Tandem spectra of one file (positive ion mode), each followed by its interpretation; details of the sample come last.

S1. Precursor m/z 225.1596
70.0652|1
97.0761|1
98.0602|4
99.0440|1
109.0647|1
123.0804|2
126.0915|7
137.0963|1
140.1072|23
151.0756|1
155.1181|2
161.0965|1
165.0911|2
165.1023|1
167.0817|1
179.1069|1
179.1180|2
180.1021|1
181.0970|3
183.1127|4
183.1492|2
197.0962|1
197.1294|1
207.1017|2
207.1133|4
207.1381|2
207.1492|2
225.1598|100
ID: The ion is C12H21N2O2+. This scan alone may not settle the call. Estimated probability 0.97. It comes off at 11.6 min.

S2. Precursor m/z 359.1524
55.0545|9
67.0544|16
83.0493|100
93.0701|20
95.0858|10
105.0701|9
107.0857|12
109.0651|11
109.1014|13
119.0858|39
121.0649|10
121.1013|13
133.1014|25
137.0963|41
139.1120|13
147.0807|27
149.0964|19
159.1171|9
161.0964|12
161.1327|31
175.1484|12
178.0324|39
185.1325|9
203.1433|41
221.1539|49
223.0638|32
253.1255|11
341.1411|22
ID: Ion formula probably C17H27O6S+. Estimated probability 0.63. It comes off at 12.9 min.

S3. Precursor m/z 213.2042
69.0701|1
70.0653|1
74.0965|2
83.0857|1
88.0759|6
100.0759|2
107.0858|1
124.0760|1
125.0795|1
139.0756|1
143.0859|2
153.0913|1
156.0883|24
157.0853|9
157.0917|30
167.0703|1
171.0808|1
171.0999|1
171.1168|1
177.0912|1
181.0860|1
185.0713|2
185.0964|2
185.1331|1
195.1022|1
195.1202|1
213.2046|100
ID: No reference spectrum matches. Formula: undetermined. By mass alone: 74.0965 C4H12N+. It comes off at 12.7 min.

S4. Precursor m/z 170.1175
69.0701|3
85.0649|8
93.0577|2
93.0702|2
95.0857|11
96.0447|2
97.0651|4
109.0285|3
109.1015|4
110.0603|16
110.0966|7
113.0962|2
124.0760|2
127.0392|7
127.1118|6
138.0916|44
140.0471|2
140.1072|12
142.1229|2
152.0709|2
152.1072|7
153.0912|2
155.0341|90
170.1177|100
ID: Likely formula C9H15NO2 ([M+H]+, ion C9H16NO2+). It comes off at 12.9 min.

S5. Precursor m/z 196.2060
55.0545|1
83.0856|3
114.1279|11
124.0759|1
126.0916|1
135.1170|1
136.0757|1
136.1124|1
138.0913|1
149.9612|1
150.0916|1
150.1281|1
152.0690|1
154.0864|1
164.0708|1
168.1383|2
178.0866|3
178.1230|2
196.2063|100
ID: [M+H]+ of C13H25N, probably N,N-Dicyclohexylmethylamine, CN(C1CCCCC1)C1CCCCC1. Estimated probability 0.78. It comes off at 12.3 min.
Ranked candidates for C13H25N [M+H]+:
N,N-Dicyclohexylmethylamine, CN(C1CCCCC1)C1CCCCC1, p=0.78
something else, p=0.22

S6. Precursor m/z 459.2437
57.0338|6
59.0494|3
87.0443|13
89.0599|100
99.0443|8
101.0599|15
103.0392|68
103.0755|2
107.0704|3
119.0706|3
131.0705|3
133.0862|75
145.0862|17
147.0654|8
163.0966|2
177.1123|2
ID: Ion formula probably C19H39O12+. Another ion of the same compound would help confirm this. Estimated probability 0.90. It comes off at 11.7 min.

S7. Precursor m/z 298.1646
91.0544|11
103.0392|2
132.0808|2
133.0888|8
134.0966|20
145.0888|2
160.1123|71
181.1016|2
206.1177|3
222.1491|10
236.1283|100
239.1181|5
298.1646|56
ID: Ion formula probably C15H24NO5+. Estimated probability 0.51. It comes off at 12.0 min.

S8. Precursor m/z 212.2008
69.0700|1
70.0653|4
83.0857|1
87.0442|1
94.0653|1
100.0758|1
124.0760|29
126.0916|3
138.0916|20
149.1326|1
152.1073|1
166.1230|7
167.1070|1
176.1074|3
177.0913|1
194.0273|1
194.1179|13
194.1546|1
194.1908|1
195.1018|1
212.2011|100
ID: Ion formula probably C13H26NO+. It comes off at 12.4 min.

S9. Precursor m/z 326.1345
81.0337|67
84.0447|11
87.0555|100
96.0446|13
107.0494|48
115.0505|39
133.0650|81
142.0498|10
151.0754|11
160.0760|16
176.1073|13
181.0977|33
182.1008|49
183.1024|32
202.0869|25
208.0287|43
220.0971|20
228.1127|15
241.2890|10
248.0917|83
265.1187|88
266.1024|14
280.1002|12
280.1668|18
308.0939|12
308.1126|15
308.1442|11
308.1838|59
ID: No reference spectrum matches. Formula candidates: C14H20N3O6+ (76% of fragment height). By mass alone: 115.0505 C4H7N2O2+, 107.0494 C7H7O+, 96.0446 C5H6NO+, 87.0555 C3H7N2O+, 81.0337 C5H5O+. It comes off at 11.6 min.

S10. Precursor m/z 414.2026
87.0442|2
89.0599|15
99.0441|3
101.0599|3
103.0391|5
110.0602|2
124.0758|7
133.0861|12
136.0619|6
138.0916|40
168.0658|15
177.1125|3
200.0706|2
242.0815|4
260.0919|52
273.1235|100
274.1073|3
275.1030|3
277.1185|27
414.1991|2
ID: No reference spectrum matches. Formula candidates: C22H28N3O5+ (96% of fragment height). Top candidate: [M+H]+ of C22H27N3O5. By mass alone: 168.0658 C8H10NO3+, 138.0916 C8H12NO+, 133.0861 C6H13O3+, 124.0758 C7H10NO+, 89.0599 C4H9O2+. It comes off at 12.3 min.

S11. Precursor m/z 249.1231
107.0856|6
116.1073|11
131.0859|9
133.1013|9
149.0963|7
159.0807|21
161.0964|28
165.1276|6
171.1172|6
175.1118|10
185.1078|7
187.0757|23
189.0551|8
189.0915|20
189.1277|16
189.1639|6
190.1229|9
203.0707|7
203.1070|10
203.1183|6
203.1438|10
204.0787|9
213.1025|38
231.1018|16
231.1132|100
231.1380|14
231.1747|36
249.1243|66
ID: Ion formula probably C13H17N2O3+. Estimated probability 0.63. It comes off at 12.5 min.

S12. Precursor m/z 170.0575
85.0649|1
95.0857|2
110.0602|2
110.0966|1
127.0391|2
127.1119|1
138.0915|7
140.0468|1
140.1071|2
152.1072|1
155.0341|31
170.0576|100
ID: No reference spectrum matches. Formula candidates: C4H13NO4P+ (43% of fragment height). By mass alone: 127.0391 C6H7O3+. It comes off at 12.8 min.

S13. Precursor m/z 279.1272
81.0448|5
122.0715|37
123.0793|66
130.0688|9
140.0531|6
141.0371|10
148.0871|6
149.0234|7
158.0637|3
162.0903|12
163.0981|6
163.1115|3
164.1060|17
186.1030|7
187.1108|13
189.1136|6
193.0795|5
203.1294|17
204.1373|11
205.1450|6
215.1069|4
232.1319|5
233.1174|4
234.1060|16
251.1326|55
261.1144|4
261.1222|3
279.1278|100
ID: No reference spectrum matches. Formula candidates: C13H19N4OS+ (96% of fragment height). Top candidate: [M+H]+ of C13H18N4OS. Precursor loses CO to 251.1326, CH3NO to 234.1060. By mass alone: 163.0981 C8H11N4+, 148.0871 C8H10N3+, 122.0715 C6H8N3+, 81.0448 C4H5N2+. It comes off at 12.1 min.

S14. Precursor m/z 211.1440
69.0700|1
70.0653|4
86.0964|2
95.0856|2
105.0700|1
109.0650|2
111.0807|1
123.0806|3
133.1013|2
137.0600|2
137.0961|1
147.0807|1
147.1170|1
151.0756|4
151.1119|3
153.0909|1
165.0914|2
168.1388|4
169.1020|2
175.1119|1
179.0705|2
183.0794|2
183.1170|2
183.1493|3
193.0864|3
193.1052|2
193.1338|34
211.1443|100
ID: Tentatively Cyclo(proline-leucine), CC(C)CC1NC(=O)C2CCCN2C1=O or a related isomer (C11H18N2O2, [M+H]+). Estimated probability 0.63. It comes off at 12.5 min.
Ranked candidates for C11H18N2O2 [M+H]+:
Cyclo(proline-leucine), CC(C)CC1NC(=O)C2CCCN2C1=O, p=0.63
something else, p=0.37

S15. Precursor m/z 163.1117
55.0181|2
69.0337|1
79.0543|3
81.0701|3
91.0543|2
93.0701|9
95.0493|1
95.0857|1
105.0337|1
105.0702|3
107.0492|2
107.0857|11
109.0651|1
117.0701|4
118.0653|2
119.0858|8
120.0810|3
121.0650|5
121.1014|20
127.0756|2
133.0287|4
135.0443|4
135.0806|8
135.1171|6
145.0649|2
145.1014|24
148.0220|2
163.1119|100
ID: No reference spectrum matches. Formula candidates: C11H15O+ (75% of fragment height). Precursor loses H2O to 145.1014, CO to 135.1171, C2H4 to 135.0806, C2H2O to 121.1014. By mass alone: 145.1014 C11H13+, 135.0806 C9H11O+, 121.1014 C9H13+, 107.0857 C8H11+, 93.0701 C7H9+. It comes off at 12.5 min.

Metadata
Mass spectrometer: Q Exactive HF
Setting: river, Luxembourg monitoring
Extract: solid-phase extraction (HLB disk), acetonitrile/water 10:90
Material: river surface water
Method: LC-HRMS Q Exactive HF, positive mode
Title: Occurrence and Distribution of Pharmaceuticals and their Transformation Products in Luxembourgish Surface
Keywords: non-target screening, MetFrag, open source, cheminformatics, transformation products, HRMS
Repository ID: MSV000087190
